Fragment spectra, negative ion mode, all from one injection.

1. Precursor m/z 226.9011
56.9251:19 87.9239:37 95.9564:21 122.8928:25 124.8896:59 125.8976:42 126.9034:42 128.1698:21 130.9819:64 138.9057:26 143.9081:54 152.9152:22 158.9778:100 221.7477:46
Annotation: Likely inorganic or metal-containing ion. Estimated probability 0.80. The spectrum may be mixed. RT = 2.3 min CE 40.

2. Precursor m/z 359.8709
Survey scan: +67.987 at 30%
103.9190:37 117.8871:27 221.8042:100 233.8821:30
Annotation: Likely inorganic or metal-containing ion. Estimated probability 0.65. RT = 2.3 min CE 40.

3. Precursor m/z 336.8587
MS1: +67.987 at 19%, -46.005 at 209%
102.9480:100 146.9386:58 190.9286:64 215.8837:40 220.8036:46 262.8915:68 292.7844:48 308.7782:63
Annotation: Likely inorganic or metal-containing ion. Estimated probability 0.80. RT = 2.3 min CE 40.

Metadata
Organism: Edwardsiella tarda
MS platform: Agilent 6470A
Run details: time: 5 h; treatment: exogenous L-arginine; medium: M9 minimal medium; material: Bacterial cells; strain: ATCC 15947; chromatography: Normal phase; Agilent ZORBAX Eclipse Plus C18 (100 x 2.1 mm, 3.5 µm)
Study: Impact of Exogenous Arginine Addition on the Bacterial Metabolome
